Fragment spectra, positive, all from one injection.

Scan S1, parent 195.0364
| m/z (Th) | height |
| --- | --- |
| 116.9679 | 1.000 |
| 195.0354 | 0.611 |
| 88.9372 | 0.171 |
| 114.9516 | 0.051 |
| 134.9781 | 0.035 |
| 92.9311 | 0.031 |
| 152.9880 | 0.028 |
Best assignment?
Reads as inorganic or metal-containing ion. Observed at 0.7 min.

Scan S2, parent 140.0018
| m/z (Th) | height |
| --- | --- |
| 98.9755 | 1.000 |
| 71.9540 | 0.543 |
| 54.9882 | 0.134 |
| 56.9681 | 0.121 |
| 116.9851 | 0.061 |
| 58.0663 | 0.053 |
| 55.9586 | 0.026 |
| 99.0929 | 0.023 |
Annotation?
Reads as inorganic or metal-containing ion. Observed at 1.0 min.

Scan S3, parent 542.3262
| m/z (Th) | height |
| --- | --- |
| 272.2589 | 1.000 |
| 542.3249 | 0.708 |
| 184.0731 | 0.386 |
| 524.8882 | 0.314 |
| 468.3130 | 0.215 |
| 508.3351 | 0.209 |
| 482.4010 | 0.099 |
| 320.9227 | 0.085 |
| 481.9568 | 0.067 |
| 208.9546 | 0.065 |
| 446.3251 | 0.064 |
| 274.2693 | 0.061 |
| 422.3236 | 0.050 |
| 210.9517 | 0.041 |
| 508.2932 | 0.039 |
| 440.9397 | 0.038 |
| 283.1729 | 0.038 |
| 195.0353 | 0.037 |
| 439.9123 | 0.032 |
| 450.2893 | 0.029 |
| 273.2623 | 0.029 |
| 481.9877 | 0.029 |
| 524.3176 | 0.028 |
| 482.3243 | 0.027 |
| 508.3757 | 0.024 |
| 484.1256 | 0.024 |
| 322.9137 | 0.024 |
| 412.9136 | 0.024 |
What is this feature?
Tentatively the lipid LPC 20:5 (C28H48NO7P, [M+H]+). A better scan would help confirm this. Observed at 1.1 min.
Annotated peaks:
- m/z 184.0731 C5H15NO4P+
- m/z 272.2589 C16H34NO2+
- m/z 446.3251 C27H44NO4+ (loss of CH5O3P)
- m/z 542.3249 precursor

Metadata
Species: Rattus norvegicus
Preparation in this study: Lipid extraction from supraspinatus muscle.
Setting: right shoulder
Time: 10 days after surgery
Material: supraspinatus muscle
Health: rotator cuff tear
Dataset: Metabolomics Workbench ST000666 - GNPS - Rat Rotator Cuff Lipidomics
